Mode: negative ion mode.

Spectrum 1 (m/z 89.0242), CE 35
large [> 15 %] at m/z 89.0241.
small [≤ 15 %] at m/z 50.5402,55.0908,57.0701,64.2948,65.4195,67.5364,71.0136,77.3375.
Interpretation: Composition C3H5O3-; not identified further. A better scan would help confirm this. RT 10.4 min.

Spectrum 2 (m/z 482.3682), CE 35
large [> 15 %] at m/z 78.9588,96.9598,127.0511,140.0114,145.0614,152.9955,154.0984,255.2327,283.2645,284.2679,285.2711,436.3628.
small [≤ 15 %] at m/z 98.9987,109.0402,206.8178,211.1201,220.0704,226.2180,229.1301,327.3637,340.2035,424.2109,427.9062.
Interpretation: Formula: undetermined. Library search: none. RT 10.5 min.

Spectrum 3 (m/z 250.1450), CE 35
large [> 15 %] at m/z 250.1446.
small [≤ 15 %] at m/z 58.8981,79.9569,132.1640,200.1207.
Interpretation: Composition C14H20NO3-; not identified further. A better scan would help confirm this. RT 10.5 min.

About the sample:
Source: Homo sapiens
Acquired on: Thermo Fusion Tribrid Orbitrap
This injection: clinical group: non-IBD control; material: colon biopsy; treatment: none (non-IBD control); factor: Control; chromatography: Reversed phase; ACQUITY UPLC CSH C18 (100 x 1 mm, 1.7 um); sample source: Biopsy
Title: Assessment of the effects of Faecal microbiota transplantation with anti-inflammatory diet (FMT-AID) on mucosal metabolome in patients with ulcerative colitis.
